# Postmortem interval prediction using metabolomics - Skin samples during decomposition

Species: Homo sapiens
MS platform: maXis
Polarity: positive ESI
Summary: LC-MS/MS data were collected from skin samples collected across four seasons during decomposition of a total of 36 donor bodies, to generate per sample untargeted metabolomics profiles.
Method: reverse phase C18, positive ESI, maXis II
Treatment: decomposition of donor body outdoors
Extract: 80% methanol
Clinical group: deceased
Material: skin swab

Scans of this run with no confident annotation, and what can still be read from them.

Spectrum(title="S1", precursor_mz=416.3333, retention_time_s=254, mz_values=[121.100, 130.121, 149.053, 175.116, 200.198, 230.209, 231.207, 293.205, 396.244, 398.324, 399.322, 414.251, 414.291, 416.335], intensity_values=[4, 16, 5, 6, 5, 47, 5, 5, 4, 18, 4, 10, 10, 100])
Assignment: Ion formula probably C23H46NO5+. This scan alone may not settle the call.

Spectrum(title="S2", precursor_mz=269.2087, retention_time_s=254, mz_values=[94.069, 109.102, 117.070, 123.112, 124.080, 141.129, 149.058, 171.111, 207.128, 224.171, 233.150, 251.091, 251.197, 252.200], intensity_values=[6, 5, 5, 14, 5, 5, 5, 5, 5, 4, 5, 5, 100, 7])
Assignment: Ion formula probably C16H29O3+. This scan alone may not settle the call.

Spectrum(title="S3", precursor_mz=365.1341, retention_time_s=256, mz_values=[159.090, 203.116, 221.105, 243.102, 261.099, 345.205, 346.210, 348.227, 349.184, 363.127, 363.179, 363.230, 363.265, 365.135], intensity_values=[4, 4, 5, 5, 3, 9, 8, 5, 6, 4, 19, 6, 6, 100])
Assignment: Composition C20H22NaO5+; not identified further. Another ion of the same compound would help confirm this.

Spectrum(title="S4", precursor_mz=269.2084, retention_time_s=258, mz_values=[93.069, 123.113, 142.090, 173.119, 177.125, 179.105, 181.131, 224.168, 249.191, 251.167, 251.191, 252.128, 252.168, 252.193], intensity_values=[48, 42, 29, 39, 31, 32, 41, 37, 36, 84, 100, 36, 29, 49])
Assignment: Ion formula probably C16H29O3+. This scan alone may not settle the call. Much of the strong signal is not assigned to this ion.

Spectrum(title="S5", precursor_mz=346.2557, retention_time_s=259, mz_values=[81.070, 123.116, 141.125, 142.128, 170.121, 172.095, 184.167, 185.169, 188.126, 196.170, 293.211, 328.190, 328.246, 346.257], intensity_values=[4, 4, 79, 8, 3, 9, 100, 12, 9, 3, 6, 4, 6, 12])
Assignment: Ion formula probably C18H36NO5+. This scan alone may not settle the call. Much of the strong signal is not assigned to this ion.

Spectrum(title="S6", precursor_mz=295.2239, retention_time_s=259, mz_values=[81.070, 99.079, 121.102, 151.111, 165.124, 179.136, 189.103, 259.204, 275.197, 276.197, 277.214, 278.213, 293.211, 295.221], intensity_values=[11, 23, 8, 14, 17, 15, 9, 15, 15, 14, 100, 23, 32, 38], ann=["C6H9+", "C6H11O+", "C9H13+", "C10H15O+", "", "", "", "C18H27O+ (2 H2O lost)", "", "", "C18H29O2+ (H2O lost)", "", "", ""])
Assignment: Ion formula probably C18H31O3+. Likely class: Fatty Acyls.

Spectrum(title="S7", precursor_mz=155.1045, retention_time_s=260, mz_values=[83.084, 91.050, 95.045, 99.079, 108.083, 109.081, 109.100, 111.074, 119.088, 137.060, 137.100, 155.108], intensity_values=[8, 7, 10, 13, 8, 22, 100, 9, 6, 8, 16, 25], ann=["", "", "", "C6H11O+ (C3H4O lost)", "", "", "C8H13+ (CH2O2 lost)", "", "", "", "", "precursor"])
Assignment: Likely formula C9H14O2 ([M+H]+, ion C9H15O2+). This scan alone may not settle the call.
Chance of each structure for C9H14O2 [M+H]+: 2-nonen-4-olide, CCCCCC1C=CC(=O)O1: 39%; 2-butan-2-yl-2,3-dihydropyran-6-one, CCC(C)C1CC=CC(=O)O1: 5%; 2-butyl-3-methyl-2H-furan-5-one, CCCCC1OC(=O)C=C1C: 3%; something else: 53%

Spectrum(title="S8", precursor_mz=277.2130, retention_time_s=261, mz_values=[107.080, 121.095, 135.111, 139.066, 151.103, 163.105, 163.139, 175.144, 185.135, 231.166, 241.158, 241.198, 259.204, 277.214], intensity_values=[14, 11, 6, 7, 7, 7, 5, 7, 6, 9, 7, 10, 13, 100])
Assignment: Ion formula probably C18H29O2+. This scan alone may not settle the call.

Spectrum(title="S9", precursor_mz=211.1300, retention_time_s=262, mz_values=[95.049, 105.031, 111.079, 119.085, 129.058, 131.084, 147.118, 149.059, 157.099, 175.110, 193.120, 194.120, 195.137, 211.130], intensity_values=[5, 6, 3, 4, 3, 3, 5, 24, 3, 9, 41, 4, 4, 100], ann=["C6H7O+", "", "", "", "", "", "", "", "", "", "C10H18NaO2+ (H2O lost)", "", "", "precursor"])
Assignment: Ion formula probably C10H20NaO3+.
Chance of each structure for C10H20O3 [M+Na]+: 2-Hexyl-1,3-dioxan-5-ol, CCCCCCC1OCC(O)CO1: 19%; something else: 81%

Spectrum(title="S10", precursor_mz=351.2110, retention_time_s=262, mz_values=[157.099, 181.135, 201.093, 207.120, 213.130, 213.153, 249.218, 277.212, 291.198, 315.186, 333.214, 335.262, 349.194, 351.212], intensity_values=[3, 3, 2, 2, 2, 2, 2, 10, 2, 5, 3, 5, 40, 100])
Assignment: Ion formula probably C18H32NaO5+. Another ion of the same compound would help confirm this.

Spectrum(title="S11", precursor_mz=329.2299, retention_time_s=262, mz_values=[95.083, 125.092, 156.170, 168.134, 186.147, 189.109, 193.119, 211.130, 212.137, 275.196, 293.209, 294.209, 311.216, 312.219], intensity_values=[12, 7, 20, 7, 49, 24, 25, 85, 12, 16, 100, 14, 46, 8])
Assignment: Ion formula probably C18H33O5+. This scan alone may not settle the call.

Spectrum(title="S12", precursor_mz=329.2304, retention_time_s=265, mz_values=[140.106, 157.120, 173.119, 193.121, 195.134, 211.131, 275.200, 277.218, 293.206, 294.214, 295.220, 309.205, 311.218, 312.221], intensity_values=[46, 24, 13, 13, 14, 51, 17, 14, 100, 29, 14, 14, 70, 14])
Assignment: Ion formula probably C18H33O5+. This scan alone may not settle the call.

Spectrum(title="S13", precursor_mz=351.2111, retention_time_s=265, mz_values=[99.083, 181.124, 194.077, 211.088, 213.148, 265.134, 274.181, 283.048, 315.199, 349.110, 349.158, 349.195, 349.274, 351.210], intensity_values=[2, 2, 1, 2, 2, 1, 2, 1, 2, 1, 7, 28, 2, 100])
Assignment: Ion formula probably C18H32NaO5+. Another ion of the same compound would help confirm this.

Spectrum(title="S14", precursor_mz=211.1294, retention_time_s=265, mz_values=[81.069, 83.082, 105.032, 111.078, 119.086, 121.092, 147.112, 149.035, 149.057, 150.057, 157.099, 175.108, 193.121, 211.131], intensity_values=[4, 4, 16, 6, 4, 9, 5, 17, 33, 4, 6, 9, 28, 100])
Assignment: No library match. No formula scored well. Precursor loses H2O to 193.121, 2 H2O to 175.108, 3 H2O to 157.099, CH2O2 + H2O to 147.112.

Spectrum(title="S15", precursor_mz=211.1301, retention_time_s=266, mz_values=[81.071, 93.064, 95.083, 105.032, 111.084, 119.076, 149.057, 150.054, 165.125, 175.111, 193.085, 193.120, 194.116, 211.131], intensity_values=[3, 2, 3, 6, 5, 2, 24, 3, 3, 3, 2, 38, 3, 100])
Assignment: Composition C12H19O3+; not identified further. This scan alone may not settle the call.

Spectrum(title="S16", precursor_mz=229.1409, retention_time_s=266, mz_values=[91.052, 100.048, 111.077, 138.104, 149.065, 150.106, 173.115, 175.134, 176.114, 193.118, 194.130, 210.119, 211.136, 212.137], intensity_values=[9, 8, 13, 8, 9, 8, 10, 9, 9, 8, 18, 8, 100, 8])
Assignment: Composition C12H21O4+; not identified further. This scan alone may not settle the call. Much of the strong signal is not assigned to this ion.

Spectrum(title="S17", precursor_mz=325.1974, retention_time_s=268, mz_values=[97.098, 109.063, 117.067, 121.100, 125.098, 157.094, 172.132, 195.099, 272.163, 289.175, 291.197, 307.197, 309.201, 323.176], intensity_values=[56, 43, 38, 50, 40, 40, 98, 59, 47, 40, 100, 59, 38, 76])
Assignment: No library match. No formula scored well.

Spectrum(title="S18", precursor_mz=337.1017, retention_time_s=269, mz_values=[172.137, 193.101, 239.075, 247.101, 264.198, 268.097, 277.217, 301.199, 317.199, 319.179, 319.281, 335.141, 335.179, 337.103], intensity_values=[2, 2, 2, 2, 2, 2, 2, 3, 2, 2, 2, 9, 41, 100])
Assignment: Ion formula probably C18H18NaO5+. Another ion of the same compound would help confirm this.

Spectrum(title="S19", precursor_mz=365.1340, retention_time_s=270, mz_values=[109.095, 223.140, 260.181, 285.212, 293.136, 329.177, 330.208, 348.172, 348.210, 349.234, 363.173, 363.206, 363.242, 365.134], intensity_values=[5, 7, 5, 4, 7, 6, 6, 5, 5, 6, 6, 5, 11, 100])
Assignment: Composition C20H22NaO5+; not identified further. Another ion of the same compound would help confirm this.

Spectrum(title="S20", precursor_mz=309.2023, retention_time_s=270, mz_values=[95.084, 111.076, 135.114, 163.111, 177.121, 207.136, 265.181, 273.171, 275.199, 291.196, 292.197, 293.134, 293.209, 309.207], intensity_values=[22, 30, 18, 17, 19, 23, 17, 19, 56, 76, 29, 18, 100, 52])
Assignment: Ion formula probably C18H29O4+. This scan alone may not settle the call.

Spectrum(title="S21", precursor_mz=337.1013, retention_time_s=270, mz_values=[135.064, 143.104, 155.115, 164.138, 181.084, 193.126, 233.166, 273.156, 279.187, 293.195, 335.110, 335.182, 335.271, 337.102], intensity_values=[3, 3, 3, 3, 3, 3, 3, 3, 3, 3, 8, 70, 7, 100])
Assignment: Ion formula probably C18H18NaO5+. Another ion of the same compound would help confirm this.

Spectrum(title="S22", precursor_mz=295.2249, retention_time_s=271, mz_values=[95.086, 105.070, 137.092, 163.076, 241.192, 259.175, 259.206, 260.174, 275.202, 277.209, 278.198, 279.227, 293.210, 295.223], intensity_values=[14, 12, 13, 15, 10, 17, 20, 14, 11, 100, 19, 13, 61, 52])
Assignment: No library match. No formula scored well. Precursor loses NH3 to 278.198, 2 H2O to 259.206.

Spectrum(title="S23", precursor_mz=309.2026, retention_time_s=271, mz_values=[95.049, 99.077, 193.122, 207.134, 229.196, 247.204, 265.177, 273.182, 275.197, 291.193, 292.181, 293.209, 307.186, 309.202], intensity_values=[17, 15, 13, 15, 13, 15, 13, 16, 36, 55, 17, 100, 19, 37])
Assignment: Ion formula probably C18H29O4+. This scan alone may not settle the call.

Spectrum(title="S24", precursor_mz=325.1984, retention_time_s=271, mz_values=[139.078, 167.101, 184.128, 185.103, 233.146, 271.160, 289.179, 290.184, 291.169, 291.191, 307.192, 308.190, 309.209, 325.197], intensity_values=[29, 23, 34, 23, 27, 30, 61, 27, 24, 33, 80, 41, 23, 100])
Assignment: Ion formula probably C18H29O5+. This scan alone may not settle the call. Much of the strong signal is not assigned to this ion.

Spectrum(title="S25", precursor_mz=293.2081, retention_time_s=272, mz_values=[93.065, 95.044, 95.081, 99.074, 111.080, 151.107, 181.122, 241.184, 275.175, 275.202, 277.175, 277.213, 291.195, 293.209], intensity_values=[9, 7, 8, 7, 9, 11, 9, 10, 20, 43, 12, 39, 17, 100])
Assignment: Composition C18H29O3+; not identified further. This scan alone may not settle the call.

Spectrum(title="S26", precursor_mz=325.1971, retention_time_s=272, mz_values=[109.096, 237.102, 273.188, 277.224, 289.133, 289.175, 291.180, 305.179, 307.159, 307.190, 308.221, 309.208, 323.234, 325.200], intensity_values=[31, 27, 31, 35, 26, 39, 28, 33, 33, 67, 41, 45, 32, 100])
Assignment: Ion formula probably C18H29O5+. This scan alone may not settle the call. Much of the strong signal is not assigned to this ion.

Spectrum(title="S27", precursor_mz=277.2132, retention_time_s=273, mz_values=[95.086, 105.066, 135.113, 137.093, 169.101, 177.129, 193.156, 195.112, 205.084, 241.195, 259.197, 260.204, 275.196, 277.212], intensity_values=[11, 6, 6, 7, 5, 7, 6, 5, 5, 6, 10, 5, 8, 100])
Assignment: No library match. No formula scored well. Precursor loses 2 H2O to 241.195.

Spectrum(title="S28", precursor_mz=239.1252, retention_time_s=274, mz_values=[105.033, 107.085, 117.089, 123.044, 135.086, 152.106, 153.128, 162.991, 163.074, 196.176, 222.100, 223.126, 223.160, 227.107], intensity_values=[14, 5, 15, 4, 5, 5, 5, 7, 100, 4, 5, 17, 5, 6], ann=["C7H5O+", "C8H11+", "", "C7H7O2+", "", "", "C10H17O+ (C3H2O3 lost)", "", "C10H11O2+ (C3H8O2 lost)", "", "", "", "", ""])
Assignment: Likely formula C13H18O4 ([M+H]+, ion C13H19O4+). This scan alone may not settle the call.
Chance of each structure for C13H18O4 [M+H]+: 1-(2-hydroxypropoxy)propan-2-yl benzoate, CC(O)COCC(C)OC(=O)c1ccccc1: 17%; 1-(1-hydroxypropan-2-yloxy)propan-2-yl benzoate, CC(CO)OCC(C)OC(=O)c1ccccc1: 8%; 2-(2-hydroxypropoxy)propyl benzoate, CC(O)COC(C)COC(=O)c1ccccc1: 8%; 3-(3-hydroxypropoxy)propyl benzoate, O=C(OCCCOCCCO)c1ccccc1: 5%; 2-(1-hydroxypropan-2-yloxy)propyl benzoate, CC(CO)OC(C)COC(=O)c1ccccc1: 4%; something else: 58%

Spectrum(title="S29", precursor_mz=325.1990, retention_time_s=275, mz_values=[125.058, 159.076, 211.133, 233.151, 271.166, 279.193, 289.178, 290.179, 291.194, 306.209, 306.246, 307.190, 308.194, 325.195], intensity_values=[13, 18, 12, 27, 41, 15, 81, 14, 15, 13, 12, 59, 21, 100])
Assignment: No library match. No formula scored well. Precursor loses H2O to 307.190, 2 H2O to 289.178, CH2O2 to 279.193.
